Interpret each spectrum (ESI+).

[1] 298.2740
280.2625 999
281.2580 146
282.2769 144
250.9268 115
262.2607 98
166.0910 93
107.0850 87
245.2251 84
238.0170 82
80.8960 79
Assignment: The ion is C18H36NO2+. Confidence 1.00. It comes off at 5.1 min.
Peak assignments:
280.2625 C18H34NO+ (H2O lost)
245.2251 C18H29+ (2 H2O + NH3 lost)
107.0850 C8H11+

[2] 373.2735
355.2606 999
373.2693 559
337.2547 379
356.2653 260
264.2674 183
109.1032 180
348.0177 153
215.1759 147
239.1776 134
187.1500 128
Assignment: Losses from the precursor: H2O to 355.2606. Candidate ion formulas, none certain: C24H37O3+ 0.77. If C24H37O3+: fragment formulas: 355.2606 C24H35O2+, 337.2547 C24H33O+, 239.1776 C18H23+. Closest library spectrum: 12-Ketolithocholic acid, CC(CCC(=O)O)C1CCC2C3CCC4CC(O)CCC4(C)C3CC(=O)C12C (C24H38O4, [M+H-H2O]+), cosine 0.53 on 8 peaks; too weak to name it. It comes off at 5.3 min.

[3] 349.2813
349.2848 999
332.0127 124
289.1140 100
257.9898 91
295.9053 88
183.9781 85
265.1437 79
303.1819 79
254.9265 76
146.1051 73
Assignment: Ion formula probably C19H38N2NaO2+. Another ion of the same compound would help confirm this. It comes off at 5.5 min.

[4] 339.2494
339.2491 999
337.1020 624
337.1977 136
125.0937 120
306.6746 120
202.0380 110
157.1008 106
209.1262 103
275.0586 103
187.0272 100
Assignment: Ion formula probably C18H36NaO4+. A better scan would help confirm this. It comes off at 4.9 min.

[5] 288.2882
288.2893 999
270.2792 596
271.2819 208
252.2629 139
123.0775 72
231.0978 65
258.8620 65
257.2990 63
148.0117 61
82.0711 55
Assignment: The ion is C17H38NO2+. A better scan would help confirm this. It comes off at 5.2 min.

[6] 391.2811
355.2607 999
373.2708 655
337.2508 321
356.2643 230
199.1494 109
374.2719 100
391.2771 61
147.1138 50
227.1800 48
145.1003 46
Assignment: The ion is C24H39O4+. A better scan would help confirm this. Confidence 0.91. It comes off at 4.9 min.
Peak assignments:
373.2708 C24H37O3+ (H2O lost)
355.2607 C24H35O2+ (2 H2O lost)
337.2508 C24H33O+ (3 H2O lost)
227.1800 C17H23+
145.1003 C11H13+

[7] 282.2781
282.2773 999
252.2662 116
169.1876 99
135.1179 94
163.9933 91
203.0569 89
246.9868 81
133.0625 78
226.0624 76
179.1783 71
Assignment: The ion is C18H36NO+. A better scan would help confirm this. It comes off at 5.4 min.

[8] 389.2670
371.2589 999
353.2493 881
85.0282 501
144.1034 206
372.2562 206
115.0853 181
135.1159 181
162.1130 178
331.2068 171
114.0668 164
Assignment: Ion formula probably C24H37O4+. Class: Steroids and steroid derivatives. Confidence 0.84. It comes off at 5.1 min.
Candidates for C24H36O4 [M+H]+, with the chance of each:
3,12-Diketocholanic acid, CC(CCC(=O)O)C1CCC2C3CCC4CC(=O)CCC4(C)C3CC(=O)C12C, p=0.19
something else, p=0.81
Peak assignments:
371.2589 C24H35O3+ (H2O lost)
353.2493 C24H33O2+ (2 H2O lost)
135.1159 C10H15+
85.0282 C4H5O2+

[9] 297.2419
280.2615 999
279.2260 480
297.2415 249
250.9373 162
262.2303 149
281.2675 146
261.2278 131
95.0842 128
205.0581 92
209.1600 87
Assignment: Ion formula probably C18H33O3+. Much of the strong signal is not assigned to this ion. It comes off at 5.2 min.

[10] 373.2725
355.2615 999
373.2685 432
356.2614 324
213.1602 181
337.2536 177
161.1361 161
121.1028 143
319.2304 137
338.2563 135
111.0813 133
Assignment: Ion formula probably C24H37O3+. It comes off at 5.3 min.

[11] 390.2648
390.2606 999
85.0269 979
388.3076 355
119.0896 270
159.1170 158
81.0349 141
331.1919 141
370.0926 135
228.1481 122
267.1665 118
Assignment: Ion formula probably C23H36NO4+. A better scan would help confirm this. Much of the strong signal is not assigned to this ion. It comes off at 5.0 min.

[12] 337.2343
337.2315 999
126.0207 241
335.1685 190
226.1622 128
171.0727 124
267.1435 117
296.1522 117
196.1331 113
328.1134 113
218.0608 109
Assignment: Ion formula probably C18H34NaO4+. Another ion of the same compound would help confirm this. It comes off at 5.2 min.

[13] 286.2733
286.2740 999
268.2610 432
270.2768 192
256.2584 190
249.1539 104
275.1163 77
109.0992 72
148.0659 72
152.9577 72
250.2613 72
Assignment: Ion formula probably C17H36NO2+. It comes off at 5.3 min.

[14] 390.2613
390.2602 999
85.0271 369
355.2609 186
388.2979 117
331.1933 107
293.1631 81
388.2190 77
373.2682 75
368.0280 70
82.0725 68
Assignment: Ion formula probably C23H36NO4+. A better scan would help confirm this. It comes off at 4.9 min.

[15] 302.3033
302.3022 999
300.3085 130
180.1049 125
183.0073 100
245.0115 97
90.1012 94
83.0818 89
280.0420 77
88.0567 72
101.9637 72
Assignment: Ion formula probably C18H40NO2+. A better scan would help confirm this. It comes off at 5.2 min.

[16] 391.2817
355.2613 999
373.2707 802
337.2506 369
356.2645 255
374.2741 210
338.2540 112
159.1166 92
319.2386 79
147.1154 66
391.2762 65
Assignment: [M+H]+ of C24H38O4; best candidate, uncertain: 12-Ketolithocholic acid, CC(CCC(=O)O)C1CCC2C3CCC4CC(O)CCC4(C)C3CC(=O)C12C. Class: Steroids and steroid derivatives. Confidence 0.57. It comes off at 4.9 min.
Candidates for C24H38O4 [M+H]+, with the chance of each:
12-Ketolithocholic acid, CC(CCC(=O)O)C1CCC2C3CCC4CC(O)CCC4(C)C3CC(=O)C12C, p=0.57
CC(CCC(=O)O)C1CCC2C3CCC4CCCCC4(C)C3C(=O)C(O)C12C, p=0.07
3beta-Hydroxy-11-oxo-5beta-cholan-24-oic Acid, CC(CCC(=O)O)C1CCC2C3CCC4CC(O)CCC4(C)C3C(=O)CC12C, p=0.04
3a,7k-chenodeoxy-cholic-acid, CC(CCC(=O)O)C1CCC2C3C(=O)CC4CC(O)CCC4(C)C3CCC12C, p=0.04
7beta-Hydroxy-12-oxo-5beta-cholan-24-oic Acid, CC(CCC(=O)O)C1CCC2C3C(O)CC4CCCCC4(C)C3CC(=O)C12C, p=0.04
something else, p=0.24
Peak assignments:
373.2707 C24H37O3+ (H2O lost)
355.2613 C24H35O2+ (2 H2O lost)
337.2506 C24H33O+ (3 H2O lost)
159.1166 C12H15+
147.1154 C11H15+

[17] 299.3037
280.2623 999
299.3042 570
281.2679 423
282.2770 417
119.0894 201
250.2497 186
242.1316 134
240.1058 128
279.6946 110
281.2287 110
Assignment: Ion formula probably C18H39N2O+. A better scan would help confirm this. Much of the strong signal is not assigned to this ion. It comes off at 5.1 min.

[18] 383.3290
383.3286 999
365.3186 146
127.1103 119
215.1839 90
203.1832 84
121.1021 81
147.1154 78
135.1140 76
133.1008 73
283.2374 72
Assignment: The ion is C27H43O+. A better scan would help confirm this. It comes off at 5.3 min.

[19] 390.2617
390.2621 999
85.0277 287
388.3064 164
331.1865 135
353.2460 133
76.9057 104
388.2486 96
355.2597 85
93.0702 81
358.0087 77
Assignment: Ion formula probably C23H36NO4+. A better scan would help confirm this. It comes off at 5.0 min.

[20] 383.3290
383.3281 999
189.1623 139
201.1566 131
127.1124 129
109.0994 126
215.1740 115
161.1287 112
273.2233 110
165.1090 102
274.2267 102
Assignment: The ion is C27H43O+. A better scan would help confirm this. It comes off at 5.3 min.

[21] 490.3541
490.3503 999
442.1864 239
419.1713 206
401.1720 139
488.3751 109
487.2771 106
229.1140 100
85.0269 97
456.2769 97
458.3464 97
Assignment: Formula: undetermined. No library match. It comes off at 5.5 min.

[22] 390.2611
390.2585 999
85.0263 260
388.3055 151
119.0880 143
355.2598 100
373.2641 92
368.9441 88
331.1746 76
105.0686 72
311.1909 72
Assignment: Formula: undetermined. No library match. It comes off at 5.0 min.

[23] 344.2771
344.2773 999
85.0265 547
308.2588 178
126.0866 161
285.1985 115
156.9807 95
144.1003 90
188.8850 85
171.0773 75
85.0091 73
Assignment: The ion is C19H38NO4+. A better scan would help confirm this. It comes off at 4.9 min.

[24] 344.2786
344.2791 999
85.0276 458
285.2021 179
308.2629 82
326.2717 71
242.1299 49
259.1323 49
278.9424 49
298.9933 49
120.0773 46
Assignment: Ion formula probably C19H38NO4+. It comes off at 4.9 min.

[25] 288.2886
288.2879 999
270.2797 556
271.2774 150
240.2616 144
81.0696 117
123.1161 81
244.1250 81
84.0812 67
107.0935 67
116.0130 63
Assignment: The ion is C17H38NO2+. A better scan would help confirm this. Confidence 0.96. It comes off at 5.2 min.
Peak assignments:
288.2879 precursor
270.2797 C17H36NO+ (H2O lost)
123.1161 C9H15+
84.0812 C5H10N+
81.0696 C6H9+

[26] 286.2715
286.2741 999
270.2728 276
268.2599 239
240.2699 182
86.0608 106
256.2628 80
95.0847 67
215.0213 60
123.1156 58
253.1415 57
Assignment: Losses from the precursor: H2O to 268.2599. Low-mass fragments fit 86.0608 C4H8NO+. Formula: undetermined. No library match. It comes off at 5.4 min.

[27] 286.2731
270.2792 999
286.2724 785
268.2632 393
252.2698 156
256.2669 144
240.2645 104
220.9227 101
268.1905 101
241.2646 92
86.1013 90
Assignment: Ion C17H36NO2+, likely [M+H]+ of C17H35NO2; structure open. It comes off at 5.3 min.

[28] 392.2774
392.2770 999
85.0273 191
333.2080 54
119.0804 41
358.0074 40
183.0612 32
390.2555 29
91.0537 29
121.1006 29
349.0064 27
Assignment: Ion formula probably C23H38NO4+. A better scan would help confirm this. It comes off at 5.2 min.

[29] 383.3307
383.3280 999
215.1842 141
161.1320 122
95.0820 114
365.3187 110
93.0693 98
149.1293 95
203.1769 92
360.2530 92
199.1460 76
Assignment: Ion formula probably C27H43O+. It comes off at 5.3 min.

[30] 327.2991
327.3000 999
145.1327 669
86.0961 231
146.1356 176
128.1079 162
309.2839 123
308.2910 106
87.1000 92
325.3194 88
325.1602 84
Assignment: Ion formula probably C19H39N2O2+. Confidence 0.58. It comes off at 5.5 min.
Candidates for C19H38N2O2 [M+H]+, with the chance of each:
CCCCCCCCCCCC(=O)NCCCCCNC(C)=O (in silico), p=0.11
something else, p=0.89
Peak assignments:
327.3000 precursor
145.1327 C7H17N2O+
128.1079 C7H14NO+
86.0961 C5H12N+

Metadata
Organism: Homo sapiens
Instrument: impact
Study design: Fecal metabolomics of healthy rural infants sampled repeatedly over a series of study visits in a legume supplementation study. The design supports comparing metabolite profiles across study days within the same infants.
This injection: method: C18 reverse phase, ESI positive, Maxis Impact HD; clinical group: healthy; material: feces; time: day 6; extract: ethanol-water (9:1)
Dataset: Malawi Legume Study
